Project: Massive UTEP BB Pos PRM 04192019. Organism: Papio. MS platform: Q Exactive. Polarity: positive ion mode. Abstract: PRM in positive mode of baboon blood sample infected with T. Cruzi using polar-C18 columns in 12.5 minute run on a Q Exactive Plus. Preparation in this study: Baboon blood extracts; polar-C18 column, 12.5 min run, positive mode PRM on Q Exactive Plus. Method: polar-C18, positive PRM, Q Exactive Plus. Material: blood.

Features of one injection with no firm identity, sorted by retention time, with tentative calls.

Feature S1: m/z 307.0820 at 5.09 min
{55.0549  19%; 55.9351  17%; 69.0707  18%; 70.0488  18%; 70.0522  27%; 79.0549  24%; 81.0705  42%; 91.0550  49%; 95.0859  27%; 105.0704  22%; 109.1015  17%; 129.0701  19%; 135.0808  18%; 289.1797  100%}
Best ion formula, uncertain: C16H11N4O3+. This spectrum alone may not be enough to confirm it.

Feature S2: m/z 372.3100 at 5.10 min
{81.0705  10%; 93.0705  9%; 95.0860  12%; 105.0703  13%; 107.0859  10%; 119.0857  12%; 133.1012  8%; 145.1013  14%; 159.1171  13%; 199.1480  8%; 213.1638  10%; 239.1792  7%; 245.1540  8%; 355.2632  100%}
Composition C21H42NO4+; not identified further. A better scan would help confirm this. Much of the strong signal is not assigned to this ion.

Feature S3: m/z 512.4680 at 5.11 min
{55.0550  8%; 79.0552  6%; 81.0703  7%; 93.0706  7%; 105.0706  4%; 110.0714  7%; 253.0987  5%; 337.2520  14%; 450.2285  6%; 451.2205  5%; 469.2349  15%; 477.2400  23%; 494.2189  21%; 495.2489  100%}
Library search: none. No formula scored well. Low-mass fragments fit 93.0706 C7H9+, 81.0703 C6H9+, 79.0552 C6H7+, 55.0550 C4H7+.

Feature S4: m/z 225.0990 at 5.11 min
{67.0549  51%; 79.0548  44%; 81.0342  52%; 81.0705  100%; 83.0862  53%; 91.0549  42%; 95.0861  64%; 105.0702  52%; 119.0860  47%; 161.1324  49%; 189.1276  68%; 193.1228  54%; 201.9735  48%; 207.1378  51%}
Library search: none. No formula scored well. Low-mass fragments fit 119.0860 C9H11+, 105.0702 C8H9+, 95.0861 C7H11+, 91.0549 C7H7+, 83.0862 C6H11+, 81.0705 C6H9+, 79.0548 C6H7+, 67.0549 C5H7+. Commonly read as 91.0549 (benzyl or tropylium), though other structures fit.

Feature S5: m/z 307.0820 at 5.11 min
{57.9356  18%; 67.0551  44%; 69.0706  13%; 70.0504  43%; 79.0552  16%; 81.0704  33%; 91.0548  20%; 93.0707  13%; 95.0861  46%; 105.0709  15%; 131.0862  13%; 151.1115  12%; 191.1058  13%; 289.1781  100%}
Best ion formula, uncertain: C15H15O7+. This spectrum alone may not be enough to confirm it. Estimated probability 0.71.
Peak assignments: 191.1058 = C12H15O2+; 131.0862 = C10H11+; 105.0709 = C8H9+; 95.0861 = C7H11+; 93.0707 = C7H9+; 91.0548 = C7H7+; 81.0704 = C6H9+; 79.0552 = C6H7+; 69.0706 = C5H9+; 67.0551 = C5H7+

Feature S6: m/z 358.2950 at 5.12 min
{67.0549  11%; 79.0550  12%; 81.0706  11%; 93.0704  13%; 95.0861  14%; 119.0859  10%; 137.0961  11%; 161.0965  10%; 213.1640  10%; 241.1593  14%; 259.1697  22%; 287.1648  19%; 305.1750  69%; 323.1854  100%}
Best ion formula, uncertain: C20H40NO4+. A better scan would help confirm this. Much of the strong signal is not assigned to this ion.

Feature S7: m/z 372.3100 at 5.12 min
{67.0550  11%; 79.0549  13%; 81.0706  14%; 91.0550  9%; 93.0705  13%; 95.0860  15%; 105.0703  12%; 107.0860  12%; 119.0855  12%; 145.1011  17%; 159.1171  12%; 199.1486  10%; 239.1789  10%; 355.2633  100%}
Composition C21H42NO4+; not identified further. A better scan would help confirm this. Estimated probability 0.98.
Ranked candidates for C21H38O4 [M+NH4]+: 0.11 Rioprostil, CCCCC(C)(O)CC=CC1C(O)CC(=O)C1CCCCCCCO; 0.89 other
Peak assignments: 199.1486 = C15H19+; 159.1171 = C12H15+; 145.1011 = C11H13+; 119.0855 = C9H11+; 107.0860 = C8H11+; 105.0703 = C8H9+; 95.0860 = C7H11+; 93.0705 = C7H9+; 91.0550 = C7H7+; 81.0706 = C6H9+; 79.0549 = C6H7+; 67.0550 = C5H7+

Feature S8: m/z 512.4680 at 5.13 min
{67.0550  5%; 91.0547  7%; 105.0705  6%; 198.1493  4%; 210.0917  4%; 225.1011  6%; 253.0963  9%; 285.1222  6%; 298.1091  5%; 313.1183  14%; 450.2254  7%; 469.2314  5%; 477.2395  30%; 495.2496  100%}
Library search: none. No formula scored well. Low-mass fragments fit 105.0705 C8H9+, 91.0547 C7H7+.

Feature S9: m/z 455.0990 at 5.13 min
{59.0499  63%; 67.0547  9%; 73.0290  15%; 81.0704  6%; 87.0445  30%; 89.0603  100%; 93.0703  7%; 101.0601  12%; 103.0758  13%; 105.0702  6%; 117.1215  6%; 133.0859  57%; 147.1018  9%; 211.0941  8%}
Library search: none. Tentative formulas, best first: C23H19O10+ (score 0.34, explains 91%). Low-mass fragments fit 105.0702 C8H9+, 93.0703 C7H9+, 89.0603 C4H9O2+, 87.0445 C4H7O2+, 81.0704 C6H9+, 73.0290 C3H5O2+, 67.0547 C5H7+, 59.0499 C3H7O+. Commonly read as 89.0603 (polyethylene glycol unit), though other structures fit.

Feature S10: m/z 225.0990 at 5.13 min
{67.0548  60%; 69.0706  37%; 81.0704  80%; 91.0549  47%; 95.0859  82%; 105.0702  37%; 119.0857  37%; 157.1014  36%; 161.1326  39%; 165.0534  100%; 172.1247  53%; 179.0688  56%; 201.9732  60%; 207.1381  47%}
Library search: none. Tentative formulas, best first: C9H13N4O3+ (score 0.18, explains 62%). Low-mass fragments fit 157.1014 C12H13+, 119.0857 C9H11+, 105.0702 C8H9+, 95.0859 C7H11+, 91.0549 C7H7+, 81.0704 C6H9+, 69.0706 C5H9+, 67.0548 C5H7+. Commonly read as 91.0549 (benzyl or tropylium), though other structures fit.

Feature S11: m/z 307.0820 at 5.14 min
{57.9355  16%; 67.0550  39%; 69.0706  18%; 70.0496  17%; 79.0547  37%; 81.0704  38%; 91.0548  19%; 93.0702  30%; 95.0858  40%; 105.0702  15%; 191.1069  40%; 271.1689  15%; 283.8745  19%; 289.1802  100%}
Best ion formula, uncertain: C15H15O7+. This spectrum alone may not be enough to confirm it. Estimated probability 0.63.
Peak assignments: 191.1069 = C12H15O2+; 105.0702 = C8H9+; 95.0858 = C7H11+; 93.0702 = C7H9+; 91.0548 = C7H7+; 81.0704 = C6H9+; 79.0547 = C6H7+; 69.0706 = C5H9+; 67.0550 = C5H7+

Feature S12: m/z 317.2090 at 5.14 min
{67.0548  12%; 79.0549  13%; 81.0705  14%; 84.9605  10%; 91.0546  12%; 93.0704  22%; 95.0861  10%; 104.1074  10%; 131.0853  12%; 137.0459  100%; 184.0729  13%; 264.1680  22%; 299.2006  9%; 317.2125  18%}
Composition C20H29O3+; not identified further. A better scan would help confirm this. Much of the strong signal is not assigned to this ion.

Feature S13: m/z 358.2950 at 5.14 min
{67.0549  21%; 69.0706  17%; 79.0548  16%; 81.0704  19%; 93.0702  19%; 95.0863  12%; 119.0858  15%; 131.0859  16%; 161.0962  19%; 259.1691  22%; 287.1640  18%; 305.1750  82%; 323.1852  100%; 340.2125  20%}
Best ion formula, uncertain: C20H40NO4+. A better scan would help confirm this. Much of the strong signal is not assigned to this ion.

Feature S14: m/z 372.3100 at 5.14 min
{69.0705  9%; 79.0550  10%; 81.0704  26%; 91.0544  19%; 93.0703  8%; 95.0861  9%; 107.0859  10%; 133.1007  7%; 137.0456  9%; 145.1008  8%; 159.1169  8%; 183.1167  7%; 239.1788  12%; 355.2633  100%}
Composition C21H42NO4+; not identified further. A better scan would help confirm this. Much of the strong signal is not assigned to this ion.

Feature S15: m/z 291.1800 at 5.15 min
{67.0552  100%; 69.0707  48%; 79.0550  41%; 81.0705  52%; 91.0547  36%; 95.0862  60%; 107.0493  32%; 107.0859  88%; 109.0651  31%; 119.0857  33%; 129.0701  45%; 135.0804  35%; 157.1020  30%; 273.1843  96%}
C14H27O6+; most likely C14H26O6 as [M+H]+. No structure assigned. A better scan would help confirm this. Estimated probability 0.89.
Ranked candidates for C14H26O6 [M+H]+: 0.38 6-[2-(2-butoxyethoxy)ethoxy]-6-oxohexanoic acid, CCCCOCCOCCOC(=O)CCCCC(=O)O; 0.62 other
Peak assignments: 157.1020 = C12H13+; 135.0804 = C9H11O+; 129.0701 = C10H9+; 119.0857 = C9H11+; 109.0651 = C7H9O+; 107.0859 = C8H11+; 107.0493 = C7H7O+; 95.0862 = C7H11+; 91.0547 = C7H7+; 81.0705 = C6H9+; 79.0550 = C6H7+; 69.0707 = C5H9+; 67.0552 = C5H7+

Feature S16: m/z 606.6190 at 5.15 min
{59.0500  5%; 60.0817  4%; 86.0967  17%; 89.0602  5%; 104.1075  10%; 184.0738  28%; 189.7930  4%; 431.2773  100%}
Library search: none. No formula scored well. Low-mass fragments fit 104.1075 C5H14NO+, 86.0967 C5H12N+, 59.0500 C3H7O+.

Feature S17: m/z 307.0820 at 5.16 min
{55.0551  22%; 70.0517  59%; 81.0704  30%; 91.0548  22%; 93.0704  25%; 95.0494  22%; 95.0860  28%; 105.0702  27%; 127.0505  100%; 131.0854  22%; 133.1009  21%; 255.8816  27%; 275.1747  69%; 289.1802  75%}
Best ion formula, uncertain: C15H15O7+. This spectrum alone may not be enough to confirm it.

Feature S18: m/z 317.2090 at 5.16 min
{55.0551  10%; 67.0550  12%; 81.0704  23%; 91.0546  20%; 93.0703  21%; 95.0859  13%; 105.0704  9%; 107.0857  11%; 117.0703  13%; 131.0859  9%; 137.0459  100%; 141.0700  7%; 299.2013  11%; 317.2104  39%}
Composition C20H29O3+; not identified further. A better scan would help confirm this. Estimated probability 0.98.
Ranked candidates: 0.13 Prostaglandin J2, CCCCCC(O)C=CC1C(=O)C=CC1CC=CCCCC(=O)O as [M+H-H2O]+; 0.07 CCCCCC=CC=C1C(=O)CC(O)C1CC=CCCCC(=O)O as [M+H-H2O]+; 0.06 Prostaglandin E2, CCCCCC(O)C=CC1C(O)CC(=O)C1CC=CCCCC(=O)O as [M+H-2H2O]+; 0.03 8-deoxy-J2-IsoP, CCCCCC1C(=O)C=CC1=CC=CCC=CCCCC(=O)O as [M+H]+; 0.71 other
Peak assignments: 317.2104 = C20H29O3+ precursor; 299.2013 = C20H27O2+; 141.0700 = C11H9+; 131.0859 = C10H11+; 117.0703 = C9H9+; 107.0857 = C8H11+; 105.0704 = C8H9+; 95.0859 = C7H11+; 93.0703 = C7H9+; 91.0546 = C7H7+; 81.0704 = C6H9+; 67.0550 = C5H7+; 55.0551 = C4H7+

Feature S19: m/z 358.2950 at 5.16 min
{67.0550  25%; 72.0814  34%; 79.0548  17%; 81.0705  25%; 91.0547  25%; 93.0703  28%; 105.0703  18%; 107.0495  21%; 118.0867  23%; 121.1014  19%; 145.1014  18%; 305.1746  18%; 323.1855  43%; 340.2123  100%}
Best ion formula, uncertain: C20H40NO4+. A better scan would help confirm this. Estimated probability 0.88.
Peak assignments: 145.1014 = C11H13+; 121.1014 = C9H13+; 118.0867 = C5H12NO2+; 107.0495 = C7H7O+; 105.0703 = C8H9+; 93.0703 = C7H9+; 91.0547 = C7H7+; 81.0705 = C6H9+; 79.0548 = C6H7+; 72.0814 = C4H10N+; 67.0550 = C5H7+

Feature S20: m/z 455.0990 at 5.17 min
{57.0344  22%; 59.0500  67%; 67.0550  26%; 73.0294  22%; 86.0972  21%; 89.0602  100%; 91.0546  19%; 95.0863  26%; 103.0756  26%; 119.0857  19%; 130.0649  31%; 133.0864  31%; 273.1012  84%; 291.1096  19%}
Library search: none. No formula scored well. Low-mass fragments fit 119.0857 C9H11+, 95.0863 C7H11+, 91.0546 C7H7+, 89.0602 C4H9O2+, 86.0972 C5H12N+, 73.0294 C3H5O2+, 67.0550 C5H7+, 59.0500 C3H7O+, 57.0344 C3H5O+. Commonly read as 91.0546 (benzyl or tropylium), 89.0602 (polyethylene glycol unit), though other structures fit.

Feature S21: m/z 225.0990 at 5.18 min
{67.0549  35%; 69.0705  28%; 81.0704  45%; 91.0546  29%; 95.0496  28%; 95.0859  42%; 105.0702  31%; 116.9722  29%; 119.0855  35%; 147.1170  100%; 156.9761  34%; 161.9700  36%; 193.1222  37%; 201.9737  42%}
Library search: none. No formula scored well. Low-mass fragments fit 105.0702 C8H9+, 95.0859 C7H11+, 91.0546 C7H7+, 81.0704 C6H9+, 69.0705 C5H9+, 67.0549 C5H7+. Commonly read as 91.0546 (benzyl or tropylium), though other structures fit.

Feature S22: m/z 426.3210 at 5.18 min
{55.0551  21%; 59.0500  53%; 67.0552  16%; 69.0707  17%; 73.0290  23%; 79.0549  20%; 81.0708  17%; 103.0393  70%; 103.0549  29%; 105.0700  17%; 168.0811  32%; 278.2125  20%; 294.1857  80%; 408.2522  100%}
Composition C24H44NO5+; not identified further. Likely class: Steroids and steroid derivatives. A better scan would help confirm this. Estimated probability 0.98.
Peak assignments: 278.2125 = C17H28NO2+; 168.0811 = C12H10N+; 105.0700 = C8H9+; 103.0549 = C8H7+; 103.0393 = C4H7O3+; 81.0708 = C6H9+; 79.0549 = C6H7+; 73.0290 = C3H5O2+; 69.0707 = C5H9+; 67.0552 = C5H7+; 59.0500 = C3H7O+; 55.0551 = C4H7+

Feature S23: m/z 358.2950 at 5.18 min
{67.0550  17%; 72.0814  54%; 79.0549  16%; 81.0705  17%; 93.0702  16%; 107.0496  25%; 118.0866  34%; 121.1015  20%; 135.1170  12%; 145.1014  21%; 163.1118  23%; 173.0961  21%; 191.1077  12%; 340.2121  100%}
Composition C20H40NO4+; not identified further. A better scan would help confirm this. Estimated probability 0.90.
Peak assignments: 191.1077 = C12H15O2+; 173.0961 = C12H13O+; 163.1118 = C11H15O+; 145.1014 = C11H13+; 135.1170 = C10H15+; 121.1015 = C9H13+; 118.0866 = C5H12NO2+; 107.0496 = C7H7O+; 93.0702 = C7H9+; 81.0705 = C6H9+; 79.0549 = C6H7+; 72.0814 = C4H10N+; 67.0550 = C5H7+

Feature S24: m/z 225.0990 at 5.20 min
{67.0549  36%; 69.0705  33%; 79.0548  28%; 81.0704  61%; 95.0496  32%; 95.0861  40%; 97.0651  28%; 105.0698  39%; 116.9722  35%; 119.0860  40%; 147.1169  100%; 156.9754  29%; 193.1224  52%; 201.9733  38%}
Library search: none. No formula scored well. Low-mass fragments fit 119.0860 C9H11+, 95.0861 C7H11+, 81.0704 C6H9+, 79.0548 C6H7+, 69.0705 C5H9+, 67.0549 C5H7+.

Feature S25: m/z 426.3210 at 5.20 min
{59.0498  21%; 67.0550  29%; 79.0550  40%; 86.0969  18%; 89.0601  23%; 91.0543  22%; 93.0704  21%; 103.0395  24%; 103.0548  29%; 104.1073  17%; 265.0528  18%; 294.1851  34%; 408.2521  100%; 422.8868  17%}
Composition C24H44NO5+; not identified further. Likely class: Steroids and steroid derivatives. A better scan would help confirm this. Estimated probability 0.98.
Peak assignments: 103.0548 = C8H7+; 103.0395 = C4H7O3+; 93.0704 = C7H9+; 91.0543 = C7H7+; 79.0550 = C6H7+; 67.0550 = C5H7+; 59.0498 = C3H7O+

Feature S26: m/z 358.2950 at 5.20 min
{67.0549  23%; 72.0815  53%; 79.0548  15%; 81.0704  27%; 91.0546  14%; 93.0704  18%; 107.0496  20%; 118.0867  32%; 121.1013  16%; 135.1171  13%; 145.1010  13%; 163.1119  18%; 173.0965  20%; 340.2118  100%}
Composition C20H40NO4+; not identified further. A better scan would help confirm this. Estimated probability 0.91.
Peak assignments: 173.0965 = C12H13O+; 163.1119 = C11H15O+; 145.1010 = C11H13+; 135.1171 = C10H15+; 121.1013 = C9H13+; 118.0867 = C5H12NO2+; 107.0496 = C7H7O+; 93.0704 = C7H9+; 91.0546 = C7H7+; 81.0704 = C6H9+; 79.0548 = C6H7+; 72.0815 = C4H10N+; 67.0549 = C5H7+

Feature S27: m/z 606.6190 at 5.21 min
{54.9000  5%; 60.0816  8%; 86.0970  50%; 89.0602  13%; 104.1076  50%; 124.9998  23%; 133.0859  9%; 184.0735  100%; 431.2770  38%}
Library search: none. No formula scored well. Low-mass fragments fit 104.1076 C5H14NO+, 89.0602 C4H9O2+, 86.0970 C5H12N+, 60.0816 C3H10N+. Commonly read as 104.1076 (choline), though other structures fit.

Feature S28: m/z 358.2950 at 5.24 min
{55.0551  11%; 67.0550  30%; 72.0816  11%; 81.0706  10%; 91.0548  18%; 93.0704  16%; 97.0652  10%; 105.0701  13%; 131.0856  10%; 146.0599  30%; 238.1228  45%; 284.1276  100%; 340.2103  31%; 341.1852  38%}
Composition C20H40NO4+; not identified further. A better scan would help confirm this. Much of the strong signal is not assigned to this ion.

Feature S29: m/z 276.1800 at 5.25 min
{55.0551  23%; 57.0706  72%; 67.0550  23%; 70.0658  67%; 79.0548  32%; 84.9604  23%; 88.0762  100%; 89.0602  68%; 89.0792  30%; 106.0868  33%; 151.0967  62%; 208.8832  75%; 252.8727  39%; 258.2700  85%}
C13H26NO5+; most likely C13H25NO5 as [M+H]+. No structure assigned. A better scan would help confirm this. Estimated probability 0.78.
Peak assignments: 151.0967 = C6H15O4+; 106.0868 = C4H12NO2+; 89.0602 = C4H9O2+; 88.0762 = C4H10NO+; 79.0548 = C6H7+; 70.0658 = C4H8N+; 67.0550 = C5H7+; 57.0706 = C4H9+; 55.0551 = C4H7+
